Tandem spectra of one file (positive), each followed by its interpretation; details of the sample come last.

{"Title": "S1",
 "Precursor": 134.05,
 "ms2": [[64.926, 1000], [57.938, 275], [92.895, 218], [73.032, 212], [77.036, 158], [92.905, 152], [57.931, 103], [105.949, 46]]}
Reads as inorganic or metal-containing ion. Estimated probability 0.80. Eluted at 15.9 min.

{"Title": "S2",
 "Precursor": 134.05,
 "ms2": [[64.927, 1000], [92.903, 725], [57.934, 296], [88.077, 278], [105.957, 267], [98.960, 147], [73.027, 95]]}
Reads as inorganic or metal-containing ion. Estimated probability 0.80. Eluted at 16.0 min.

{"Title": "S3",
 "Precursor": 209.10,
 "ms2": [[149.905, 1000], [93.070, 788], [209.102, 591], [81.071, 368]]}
Reads as inorganic or metal-containing ion. This scan alone may not settle the call. Estimated probability 0.78. Eluted at 15.9 min.

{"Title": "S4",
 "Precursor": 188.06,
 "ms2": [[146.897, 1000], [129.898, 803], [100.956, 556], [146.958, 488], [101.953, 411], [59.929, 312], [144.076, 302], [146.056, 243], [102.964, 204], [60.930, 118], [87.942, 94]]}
Reads as inorganic or metal-containing ion. Estimated probability 0.80. Eluted at 16.0 min.

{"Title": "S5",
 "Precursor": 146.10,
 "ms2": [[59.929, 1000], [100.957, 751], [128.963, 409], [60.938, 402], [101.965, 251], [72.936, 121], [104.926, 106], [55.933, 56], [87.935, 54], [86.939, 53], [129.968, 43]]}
Reads as inorganic or metal-containing ion. Estimated probability 0.80. Eluted at 16.0 min.

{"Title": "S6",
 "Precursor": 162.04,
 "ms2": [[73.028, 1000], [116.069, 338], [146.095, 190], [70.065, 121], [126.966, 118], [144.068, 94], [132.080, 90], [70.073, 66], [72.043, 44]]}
Small ions: 73.028 C3H5O2+. No confident formula. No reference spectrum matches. Eluted at 16.0 min.

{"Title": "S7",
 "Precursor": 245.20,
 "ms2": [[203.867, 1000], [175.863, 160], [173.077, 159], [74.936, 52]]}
Reads as inorganic or metal-containing ion. This scan alone may not settle the call. Estimated probability 0.78. Eluted at 16.0 min.

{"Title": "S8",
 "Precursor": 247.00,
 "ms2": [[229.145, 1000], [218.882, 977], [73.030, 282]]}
Reads as inorganic or metal-containing ion. This scan alone may not settle the call. Estimated probability 0.78. Eluted at 15.9 min.

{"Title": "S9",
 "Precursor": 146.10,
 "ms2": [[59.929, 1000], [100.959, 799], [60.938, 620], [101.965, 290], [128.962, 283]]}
Reads as inorganic or metal-containing ion. Estimated probability 0.80. Eluted at 15.9 min.

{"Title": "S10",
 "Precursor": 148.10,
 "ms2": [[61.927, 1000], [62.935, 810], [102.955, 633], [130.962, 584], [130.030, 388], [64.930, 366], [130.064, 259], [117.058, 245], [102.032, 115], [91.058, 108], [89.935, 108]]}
Reads as inorganic or metal-containing ion. Estimated probability 0.80. Eluted at 16.0 min.

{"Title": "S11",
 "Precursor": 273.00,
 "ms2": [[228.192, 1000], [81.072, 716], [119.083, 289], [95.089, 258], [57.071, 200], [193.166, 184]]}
Reads as inorganic or metal-containing ion. This scan alone may not settle the call. Estimated probability 0.78. Eluted at 16.0 min.

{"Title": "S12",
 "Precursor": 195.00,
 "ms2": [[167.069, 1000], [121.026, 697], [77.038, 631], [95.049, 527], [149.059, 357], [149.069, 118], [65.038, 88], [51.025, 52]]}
No confident formula. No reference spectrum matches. Eluted at 15.9 min.

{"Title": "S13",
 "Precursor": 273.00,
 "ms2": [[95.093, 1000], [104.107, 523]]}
Reads as inorganic or metal-containing ion. This scan alone may not settle the call. Estimated probability 0.78. Eluted at 15.9 min.

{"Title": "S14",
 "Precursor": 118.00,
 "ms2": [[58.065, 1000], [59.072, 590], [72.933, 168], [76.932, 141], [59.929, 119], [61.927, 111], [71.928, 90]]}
Reads as inorganic or metal-containing ion. This scan alone may not settle the call. Estimated probability 0.78. Eluted at 16.0 min.

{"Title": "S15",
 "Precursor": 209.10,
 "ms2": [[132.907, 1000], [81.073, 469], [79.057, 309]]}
Reads as inorganic or metal-containing ion. This scan alone may not settle the call. Estimated probability 0.78. Eluted at 16.0 min.

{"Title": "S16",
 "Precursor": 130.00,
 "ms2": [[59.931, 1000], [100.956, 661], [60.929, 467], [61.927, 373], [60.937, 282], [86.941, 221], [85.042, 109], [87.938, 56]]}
Reads as inorganic or metal-containing ion. Estimated probability 0.80. Eluted at 16.0 min.

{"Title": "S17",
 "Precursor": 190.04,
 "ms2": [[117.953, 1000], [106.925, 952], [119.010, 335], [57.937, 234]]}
Reads as inorganic or metal-containing ion. This scan alone may not settle the call. Estimated probability 0.78. Eluted at 16.0 min.

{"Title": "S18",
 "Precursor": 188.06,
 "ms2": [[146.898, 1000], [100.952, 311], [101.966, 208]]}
Reads as inorganic or metal-containing ion. This scan alone may not settle the call. Estimated probability 0.78. Eluted at 15.9 min.

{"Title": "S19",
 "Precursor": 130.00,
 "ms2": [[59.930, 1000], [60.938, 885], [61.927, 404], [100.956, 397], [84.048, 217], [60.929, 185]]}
Reads as inorganic or metal-containing ion. Estimated probability 0.80. Eluted at 15.9 min.

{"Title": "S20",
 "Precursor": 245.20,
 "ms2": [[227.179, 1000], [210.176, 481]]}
Reads as inorganic or metal-containing ion. This scan alone may not settle the call. Estimated probability 0.78. Eluted at 15.9 min.

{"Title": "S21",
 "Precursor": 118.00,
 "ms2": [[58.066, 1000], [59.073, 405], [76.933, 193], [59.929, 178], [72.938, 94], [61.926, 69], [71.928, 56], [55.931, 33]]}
Reads as inorganic or metal-containing ion. This scan alone may not settle the call. Estimated probability 0.78. Eluted at 15.9 min.

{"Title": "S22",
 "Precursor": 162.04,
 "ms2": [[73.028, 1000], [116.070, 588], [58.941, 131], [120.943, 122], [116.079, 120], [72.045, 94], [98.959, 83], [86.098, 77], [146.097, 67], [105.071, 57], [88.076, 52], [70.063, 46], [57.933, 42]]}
Small ions: 73.028 C3H5O2+. No confident formula. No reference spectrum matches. Eluted at 15.9 min.

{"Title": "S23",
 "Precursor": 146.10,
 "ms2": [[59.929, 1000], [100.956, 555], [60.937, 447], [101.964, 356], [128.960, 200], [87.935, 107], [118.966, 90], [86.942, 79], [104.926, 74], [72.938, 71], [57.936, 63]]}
Reads as inorganic or metal-containing ion. Estimated probability 0.80. Eluted at 15.9 min.

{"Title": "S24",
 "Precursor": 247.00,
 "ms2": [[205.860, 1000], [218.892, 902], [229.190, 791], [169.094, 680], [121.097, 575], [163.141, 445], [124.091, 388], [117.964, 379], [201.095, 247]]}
Reads as inorganic or metal-containing ion. This scan alone may not settle the call. Estimated probability 0.78. Eluted at 16.0 min.

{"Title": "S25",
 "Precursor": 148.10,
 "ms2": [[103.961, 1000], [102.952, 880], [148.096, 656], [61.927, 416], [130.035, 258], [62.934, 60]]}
Reads as inorganic or metal-containing ion. Estimated probability 0.80. Eluted at 15.9 min.

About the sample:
Organism: Mus musculus
Instrument: ABI Sciex 5600 TripleTOF
Study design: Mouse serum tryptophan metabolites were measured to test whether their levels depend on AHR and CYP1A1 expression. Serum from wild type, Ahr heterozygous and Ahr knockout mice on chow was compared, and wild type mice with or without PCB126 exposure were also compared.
Treatment: none (chow diet)
Material: serum
Genotype: Ahr heterozygous (Ahr+/-)
Sample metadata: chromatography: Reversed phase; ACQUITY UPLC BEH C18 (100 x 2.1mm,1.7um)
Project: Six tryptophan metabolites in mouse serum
